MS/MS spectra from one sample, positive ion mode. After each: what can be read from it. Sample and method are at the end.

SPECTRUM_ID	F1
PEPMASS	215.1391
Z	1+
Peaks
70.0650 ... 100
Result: Tentatively H-Pro-Val-OH, CC(C)C(NC(=O)C1CCCN1)C(=O)O or a related isomer (C10H18N2O3, [M+H]+). Likely class: Carboxylic acids and derivatives. (p = 0.54). tR 11.8 min. CE 50.
Annotated peaks: m/z 70.0650 C4H8N+
Structure candidates for C10H18N2O3 [M+H]+, most likely first: H-Pro-Val-OH, CC(C)C(NC(=O)C1CCCN1)C(=O)O: 0.39; none of these: 0.61

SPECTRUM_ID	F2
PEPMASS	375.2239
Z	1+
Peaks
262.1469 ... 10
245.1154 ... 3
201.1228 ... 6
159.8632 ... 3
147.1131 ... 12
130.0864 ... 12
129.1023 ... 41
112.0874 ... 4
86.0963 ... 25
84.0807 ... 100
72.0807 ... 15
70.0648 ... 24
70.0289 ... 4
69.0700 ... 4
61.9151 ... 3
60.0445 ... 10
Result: C16H31N4O6+; most likely C16H30N4O6 as [M+H]+. No structure assigned. (p = 0.97). tR 11.8 min. CE 50.
Annotated peaks: m/z 201.1228 C9H17N2O3+; m/z 147.1131 C6H15N2O2+; m/z 130.0864 C6H12NO2+; m/z 129.1023 C6H13N2O+; m/z 112.0874 C5H10N3+; m/z 86.0963 C5H12N+; m/z 84.0807 C5H10N+; m/z 72.0807 C4H10N+; m/z 70.0648 C4H8N+; m/z 69.0700 C5H9+; m/z 60.0445 C2H6NO+
Structure candidates for C16H30N4O6 [M+H]+, most likely first: isoleucylaspartyllysine, CCC(C)C(N)C(=O)NC(CC(=O)O)C(=O)NC(CCCCN)C(=O)O: 0.24; leucylaspartyllysine, CC(C)CC(N)C(=O)NC(CC(=O)O)C(=O)NC(CCCCN)C(=O)O: 0.07; none of these: 0.69

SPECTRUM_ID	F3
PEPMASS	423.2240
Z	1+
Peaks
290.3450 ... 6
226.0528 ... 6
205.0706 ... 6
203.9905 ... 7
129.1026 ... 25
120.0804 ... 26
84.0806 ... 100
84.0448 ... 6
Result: Tentatively Lys-Phe-Glu, NCCCCC(N)C(=O)NC(Cc1ccccc1)C(=O)NC(CCC(=O)O)C(=O)O or a related isomer (C20H30N4O6, [M+H]+). Likely class: Polypeptides. (p = 0.68). tR 11.8 min. CE 50.
Annotated peaks: m/z 205.0706 C8H13O6+; m/z 129.1026 C6H13N2O+; m/z 120.0804 C8H10N+; m/z 84.0806 C5H10N+; m/z 84.0448 C4H6NO+
Structure candidates for C20H30N4O6 [M+H]+, most likely first: Lys-Phe-Glu, NCCCCC(N)C(=O)NC(Cc1ccccc1)C(=O)NC(CCC(=O)O)C(=O)O: 0.68; none of these: 0.32

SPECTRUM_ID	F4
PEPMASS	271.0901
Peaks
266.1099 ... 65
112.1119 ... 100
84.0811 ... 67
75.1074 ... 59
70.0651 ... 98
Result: Ion formula probably C9H16N2NaO6+. This scan alone may not settle the call. (p = 0.70). tR 11.8 min. CE 50.
Annotated peaks: m/z 112.1119 C7H14N+; m/z 84.0811 C5H10N+; m/z 70.0651 C4H8N+

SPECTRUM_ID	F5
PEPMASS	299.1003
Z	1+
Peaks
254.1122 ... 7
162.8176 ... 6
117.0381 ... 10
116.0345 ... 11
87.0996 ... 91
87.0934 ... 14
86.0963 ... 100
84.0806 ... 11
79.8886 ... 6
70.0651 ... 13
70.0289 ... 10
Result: C9H20N2O7P+; most likely C9H19N2O7P as [M+H]+. No structure assigned. Likely class: Carboxylic acids and derivatives. This scan alone may not settle the call. (p = 0.92). tR 11.8 min. CE 50.
Annotated peaks: m/z 116.0345 C4H6NO3+; m/z 86.0963 C5H12N+; m/z 84.0806 C5H10N+; m/z 70.0651 C4H8N+; m/z 70.0289 C3H4NO+
Structure candidates for C9H19N2O7P [M+H]+, most likely first: CCC(C)C(N)C(=O)NC(COP(=O)(O)O)C(=O)O (in silico): 0.17; CC(C)CC(N)C(=O)NC(COP(=O)(O)O)C(=O)O (in silico): 0.04; none of these: 0.79

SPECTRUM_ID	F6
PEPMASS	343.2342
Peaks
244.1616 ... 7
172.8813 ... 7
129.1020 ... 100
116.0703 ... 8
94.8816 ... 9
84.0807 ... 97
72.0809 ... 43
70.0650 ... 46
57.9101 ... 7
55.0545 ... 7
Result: Tentatively Lys-Val-Pro, CC(C)C(NC(=O)C(N)CCCCN)C(=O)N1CCCC1C(=O)O or a related isomer (C16H30N4O4, [M+H]+). Likely class: Carboxylic acids and derivatives. (p = 0.50). tR 11.8 min. CE 50.
Annotated peaks: m/z 129.1020 C6H13N2O+; m/z 116.0703 C5H10NO2+; m/z 84.0807 C5H10N+; m/z 72.0809 C4H10N+; m/z 70.0650 C4H8N+; m/z 55.0545 C4H7+
Structure candidates for C16H30N4O4 [M+H]+, most likely first: Lys-Val-Pro, CC(C)C(NC(=O)C(N)CCCCN)C(=O)N1CCCC1C(=O)O: 0.38; Val-Lys-Pro, CC(C)C(N)C(=O)NC(CCCCN)C(=O)N1CCCC1C(=O)O: 0.03; none of these: 0.59

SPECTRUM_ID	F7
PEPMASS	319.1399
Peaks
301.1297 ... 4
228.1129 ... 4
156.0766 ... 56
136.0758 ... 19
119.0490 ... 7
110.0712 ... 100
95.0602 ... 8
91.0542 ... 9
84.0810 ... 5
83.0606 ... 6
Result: [M+H]+ of C15H18N4O4; probably YH dipeptide, NC(Cc1ccc(O)cc1)C(=O)NC(Cc1cnc[nH]1)C(=O)O or a near isomer. (p = 0.77). tR 11.8 min. CE 50.
Annotated peaks: m/z 228.1129 C13H14N3O+ loss of C2H5NO3; m/z 156.0766 C6H10N3O2+; m/z 136.0758 C8H10NO+; m/z 119.0490 C8H7O+; m/z 110.0712 C5H8N3+; m/z 95.0602 C5H7N2+; m/z 91.0542 C7H7+; m/z 84.0810 C5H10N+; m/z 83.0606 C4H7N2+
Structure candidates for C15H18N4O4 [M+H]+, most likely first: YH dipeptide, NC(Cc1ccc(O)cc1)C(=O)NC(Cc1cnc[nH]1)C(=O)O: 0.77; none of these: 0.23

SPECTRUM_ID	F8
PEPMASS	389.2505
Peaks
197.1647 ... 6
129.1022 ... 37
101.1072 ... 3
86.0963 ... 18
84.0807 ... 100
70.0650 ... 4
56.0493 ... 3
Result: Tentatively Ile-Thr-Arg, CCC(C)C(N)C(=O)NC(C(=O)NC(CCCN=C(N)N)C(=O)O)C(C)O or a related isomer (C16H32N6O5, [M+H]+). Likely class: Polypeptides. This scan alone may not settle the call. (p = 0.52) The spectrum may be mixed. tR 11.8 min. CE 50.
Annotated peaks: m/z 197.1647 C11H21N2O+; m/z 129.1022 C6H13N2O+; m/z 86.0963 C5H12N+; m/z 84.0807 C5H10N+; m/z 70.0650 C4H8N+
Structure candidates for C16H32N6O5 [M+H]+, most likely first: Ile-Thr-Arg, CCC(C)C(N)C(=O)NC(C(=O)NC(CCCN=C(N)N)C(=O)O)C(C)O: 0.30; leucylthreonylarginine, CC(C)CC(N)C(=O)NC(C(=O)NC(CCCN=C(N)N)C(=O)O)C(C)O: 0.03; none of these: 0.67

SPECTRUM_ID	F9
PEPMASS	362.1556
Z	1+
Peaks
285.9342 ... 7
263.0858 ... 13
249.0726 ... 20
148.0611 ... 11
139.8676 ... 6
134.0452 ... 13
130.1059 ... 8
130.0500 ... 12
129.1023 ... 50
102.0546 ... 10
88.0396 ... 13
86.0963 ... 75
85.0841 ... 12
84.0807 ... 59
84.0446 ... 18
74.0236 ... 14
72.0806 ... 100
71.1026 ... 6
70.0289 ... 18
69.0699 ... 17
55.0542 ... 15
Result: Tentatively Leu-Asp-Asp, CC(C)CC(N)C(=O)NC(CC(=O)O)C(=O)NC(CC(=O)O)C(=O)O or a related isomer (C14H23N3O8, [M+H]+). (p = 0.51). tR 11.8 min. CE 50.
Annotated peaks: m/z 148.0611 C5H10NO4+; m/z 134.0452 C4H8NO4+; m/z 130.0500 C5H8NO3+; m/z 129.1023 C6H13N2O+; m/z 102.0546 C4H8NO2+; m/z 88.0396 C3H6NO2+; m/z 86.0963 C5H12N+; m/z 84.0807 C5H10N+; m/z 84.0446 C4H6NO+; m/z 74.0236 C2H4NO2+; m/z 72.0806 C4H10N+; m/z 70.0289 C3H4NO+; m/z 69.0699 C5H9+; m/z 55.0542 C4H7+
Structure candidates for C14H23N3O8 [M+H]+, most likely first: Ile-Asp-Asp, CCC(C)C(N)C(=O)NC(CC(=O)O)C(=O)NC(CC(=O)O)C(=O)O: 0.07; Leu-Asp-Asp, CC(C)CC(N)C(=O)NC(CC(=O)O)C(=O)NC(CC(=O)O)C(=O)O: 0.05; none of these: 0.88

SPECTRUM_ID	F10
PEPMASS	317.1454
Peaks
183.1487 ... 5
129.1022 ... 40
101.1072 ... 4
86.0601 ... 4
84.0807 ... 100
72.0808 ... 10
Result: Ranked ion formulas (unconfirmed): C12H21N4O6+ (score 0.84, explains 92%). If right, neutral C12H20N4O6, [M+H]+. Under C12H21N4O6+: fragment formulas: 183.1487 C10H19N2O+, 129.1022 C6H13N2O+, 86.0601 C4H8NO+, 84.0807 C5H10N+, 72.0808 C4H10N+. The spectrum may be mixed. tR 11.8 min. CE 50.

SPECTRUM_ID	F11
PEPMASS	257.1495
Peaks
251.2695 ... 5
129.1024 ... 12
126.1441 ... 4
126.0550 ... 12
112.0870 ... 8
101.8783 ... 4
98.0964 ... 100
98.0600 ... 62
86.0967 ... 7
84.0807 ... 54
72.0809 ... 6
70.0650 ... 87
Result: C12H21N2O4+; most likely C12H20N2O4 as [M+H]+. No structure assigned. (p = 0.76) The spectrum may be mixed. tR 11.8 min. CE 50.
Annotated peaks: m/z 129.1024 C6H13N2O+; m/z 126.0550 C6H8NO2+; m/z 98.0964 C6H12N+; m/z 98.0600 C5H8NO+; m/z 86.0967 C5H12N+; m/z 84.0807 C5H10N+; m/z 72.0809 C4H10N+; m/z 70.0650 C4H8N+
Structure candidates for C12H20N2O4 [M+H]+, most likely first: CCC(C)C(NC(=O)C1CCCN1C=O)C(=O)O (in silico): 0.08; CC(C)CC(NC(=O)C1CCCN1C=O)C(=O)O (in silico): 0.07; none of these: 0.85

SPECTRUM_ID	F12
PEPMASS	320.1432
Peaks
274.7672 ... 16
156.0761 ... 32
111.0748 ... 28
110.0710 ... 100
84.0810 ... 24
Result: [M+H]+ of C15H18N4O4; probably YH dipeptide, NC(Cc1ccc(O)cc1)C(=O)NC(Cc1cnc[nH]1)C(=O)O or a near isomer. Likely class: Carboxylic acids and derivatives. What was isolated is the M+1 isotope of that ion. (p = 0.72). tR 11.8 min. CE 50.

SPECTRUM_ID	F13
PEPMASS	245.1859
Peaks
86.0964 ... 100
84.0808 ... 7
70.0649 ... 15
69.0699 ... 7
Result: Tentatively H-Leu-Ile-OH, CCC(C)C(NC(=O)C(N)CC(C)C)C(=O)O or a related isomer (C12H24N2O3, [M+H]+). Likely class: Carboxylic acids and derivatives. (p = 0.57). tR 11.8 min. CE 50.
Annotated peaks: m/z 86.0964 C5H12N+; m/z 84.0808 C5H10N+; m/z 70.0649 C4H8N+; m/z 69.0699 C5H9+

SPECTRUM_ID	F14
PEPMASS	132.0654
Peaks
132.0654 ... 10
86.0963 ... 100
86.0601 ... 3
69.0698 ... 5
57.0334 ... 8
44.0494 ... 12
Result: Ion formula C5H10NO3+; adduct and structure open. Some main peaks are unassigned, so the spectrum may be mixed. The spectrum may be mixed. tR 11.8 min. CE 50.

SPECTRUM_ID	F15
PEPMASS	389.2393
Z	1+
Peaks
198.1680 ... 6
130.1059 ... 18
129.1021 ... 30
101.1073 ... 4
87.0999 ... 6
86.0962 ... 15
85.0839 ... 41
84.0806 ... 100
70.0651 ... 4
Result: Tentatively Lys-Ile-Glu, CCC(C)C(NC(=O)C(N)CCCCN)C(=O)NC(CCC(=O)O)C(=O)O or a related isomer (C17H32N4O6, [M+H]+). (p = 0.50). tR 11.8 min. CE 50.
Annotated peaks: m/z 129.1021 C6H13N2O+; m/z 101.1073 C5H13N2+; m/z 86.0962 C5H12N+; m/z 84.0806 C5H10N+
Structure candidates for C17H32N4O6 [M+H]+, most likely first: Lys-Ile-Glu, CCC(C)C(NC(=O)C(N)CCCCN)C(=O)NC(CCC(=O)O)C(=O)O: 0.30; Lys-Leu-Glu, CC(C)CC(NC(=O)C(N)CCCCN)C(=O)NC(CCC(=O)O)C(=O)O: 0.11; none of these: 0.59

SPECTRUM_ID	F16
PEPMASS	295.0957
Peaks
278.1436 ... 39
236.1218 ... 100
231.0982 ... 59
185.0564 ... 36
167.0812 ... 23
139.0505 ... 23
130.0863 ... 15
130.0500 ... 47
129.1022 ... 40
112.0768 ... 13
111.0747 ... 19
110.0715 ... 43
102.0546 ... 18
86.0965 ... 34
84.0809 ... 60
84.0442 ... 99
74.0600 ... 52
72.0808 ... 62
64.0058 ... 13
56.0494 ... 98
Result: Ion formula probably C10H19N2O6S+. (p = 0.57) The spectrum may be mixed. tR 11.8 min. CE 50.
Annotated peaks: m/z 231.0982 C9H15N2O5+ loss of CH4OS; m/z 185.0564 C7H9N2O4+; m/z 167.0812 C8H11N2O2+; m/z 139.0505 C6H7N2O2+; m/z 130.0863 C6H12NO2+; m/z 130.0500 C5H8NO3+; m/z 129.1022 C6H13N2O+; m/z 102.0546 C4H8NO2+; m/z 86.0965 C5H12N+; m/z 84.0809 C5H10N+; m/z 84.0442 C4H6NO+; m/z 74.0600 C3H8NO+; m/z 72.0808 C4H10N+; m/z 64.0058 C3N2+•; m/z 56.0494 C3H6N+
Structure candidates for C10H18N2O6S [M+H]+, most likely first: C[S+]([O-])CCC(NC(=O)C(N)CCC(=O)O)C(=O)O: 0.04; CS(=O)CCC(N)C(=O)NC(CCC(=O)O)C(=O)O (in silico): 0.04; CC(O)C(NC(=O)C(CCS(C)=O)NC=O)C(=O)O (in silico): 0.03; none of these: 0.89

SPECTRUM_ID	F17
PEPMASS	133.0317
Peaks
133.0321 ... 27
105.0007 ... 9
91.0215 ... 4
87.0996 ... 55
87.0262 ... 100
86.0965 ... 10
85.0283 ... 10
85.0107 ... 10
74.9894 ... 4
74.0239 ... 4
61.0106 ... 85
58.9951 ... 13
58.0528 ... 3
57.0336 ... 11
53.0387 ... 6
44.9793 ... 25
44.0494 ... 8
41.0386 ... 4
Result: Precursor loses CH2O2 to 87.0262. Fragments with one fitting formula: 85.0283 C4H5O2+, 57.0336 C3H5O+, 53.0387 C4H5+. tR 11.8 min. CE 50.

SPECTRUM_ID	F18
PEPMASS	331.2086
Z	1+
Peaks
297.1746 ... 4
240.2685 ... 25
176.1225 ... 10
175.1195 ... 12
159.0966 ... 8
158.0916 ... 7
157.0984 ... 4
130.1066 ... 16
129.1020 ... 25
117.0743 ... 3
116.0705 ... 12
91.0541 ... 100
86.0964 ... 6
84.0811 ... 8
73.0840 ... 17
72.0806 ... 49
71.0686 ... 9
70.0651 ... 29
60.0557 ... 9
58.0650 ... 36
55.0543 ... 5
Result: C13H27N6O4+; most likely C13H26N6O4 as [M+H]+. No structure assigned. (p = 0.75). tR 11.8 min. CE 50.
Annotated peaks: m/z 175.1195 C6H15N4O2+; m/z 158.0916 C6H12N3O2+; m/z 129.1020 C6H13N2O+; m/z 116.0705 C5H10NO2+; m/z 91.0541 C7H7+; m/z 86.0964 C5H12N+; m/z 84.0811 C5H10N+; m/z 72.0806 C4H10N+; m/z 70.0651 C4H8N+; m/z 58.0650 C3H8N+; m/z 55.0543 C4H7+

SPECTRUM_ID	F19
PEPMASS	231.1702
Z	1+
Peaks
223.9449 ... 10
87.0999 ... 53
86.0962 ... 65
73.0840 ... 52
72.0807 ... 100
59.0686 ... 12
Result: C11H23N2O3+; most likely C11H22N2O3 as [M+H]+. No structure assigned. Likely class: Carboxylic acids and derivatives. (p = 0.98). tR 11.8 min. CE 50.
Annotated peaks: m/z 86.0962 C5H12N+; m/z 72.0807 C4H10N+
Structure candidates for C11H22N2O3 [M+H]+, most likely first: Valylleucine, CC(C)CC(NC(=O)C(N)C(C)C)C(=O)O: 0.13; ValylIsoleucine, CCC(C)C(NC(=O)C(N)C(C)C)C(=O)O: 0.09; none of these: 0.78

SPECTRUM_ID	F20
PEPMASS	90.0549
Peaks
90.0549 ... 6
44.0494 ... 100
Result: [M+H]+ of C3H7NO2; best candidate, uncertain: Alanine, CC(N)C(=O)O. Likely class: Carboxylic acids and derivatives. (p = 0.51). tR 11.8 min. CE 50.
Annotated peaks: m/z 90.0549 C3H8NO2+ precursor; m/z 44.0494 C2H6N+ loss of CH2O2
Structure candidates for C3H7NO2 [M+H]+, most likely first: Alanine, CC(N)C(=O)O: 0.51; Sarcosine, CNCC(=O)O: 0.13; none of these: 0.36

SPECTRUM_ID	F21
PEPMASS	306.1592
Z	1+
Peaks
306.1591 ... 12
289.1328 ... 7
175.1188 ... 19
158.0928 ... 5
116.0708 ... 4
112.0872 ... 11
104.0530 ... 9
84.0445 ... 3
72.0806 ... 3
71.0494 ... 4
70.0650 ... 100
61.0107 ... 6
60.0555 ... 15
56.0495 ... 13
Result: Tentatively methionylarginine, CSCCC(N)C(=O)NC(CCCNC(=N)N)C(=O)O or a related isomer (C11H23N5O3S, [M+H]+). Likely class: Carboxylic acids and derivatives. (p = 0.51). tR 11.8 min. CE 50.
Annotated peaks: m/z 306.1591 C11H24N5O3S+ precursor; m/z 289.1328 C11H21N4O3S+ loss of NH3; m/z 175.1188 C6H15N4O2+; m/z 158.0928 C6H12N3O2+; m/z 116.0708 C5H10NO2+; m/z 112.0872 C5H10N3+; m/z 104.0530 C4H10NS+; m/z 70.0650 C4H8N+; m/z 61.0107 C2H5S+; m/z 56.0495 C3H6N+
Structure candidates for C11H23N5O3S [M+H]+, most likely first: methionylarginine, CSCCC(N)C(=O)NC(CCCNC(=N)N)C(=O)O: 0.20; Arginylmethionine, CSCCC(NC(=O)C(N)CCCNC(=N)N)C(=O)O: 0.10; none of these: 0.70

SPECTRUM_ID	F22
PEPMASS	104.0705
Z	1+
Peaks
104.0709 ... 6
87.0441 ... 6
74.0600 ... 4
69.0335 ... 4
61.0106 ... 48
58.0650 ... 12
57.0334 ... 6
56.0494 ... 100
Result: C4H10NO2+; most likely C4H9NO2 as [M+H]+. No structure assigned. (p = 0.86). tR 11.8 min. CE 50.
Annotated peaks: m/z 104.0709 C4H10NO2+ precursor; m/z 87.0441 C4H7O2+ loss of NH3; m/z 58.0650 C3H8N+ loss of CH2O2; m/z 57.0334 C3H5O+ loss of CH5NO; m/z 56.0494 C3H6N+ loss of CH4O2
Structure candidates for C4H9NO2 [M+H]+, most likely first: (3-aminooxetan-3-yl)methanol, NC1(CO)COC1: 0.11; none of these: 0.89

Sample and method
Organism or sample type: Escherichia coli
MS platform: Thermo Orbitrap Exploris 240
Strain: clinical isolate
Dose: 4x MIC
Material: culture supernatant
Time: 2 h
Study: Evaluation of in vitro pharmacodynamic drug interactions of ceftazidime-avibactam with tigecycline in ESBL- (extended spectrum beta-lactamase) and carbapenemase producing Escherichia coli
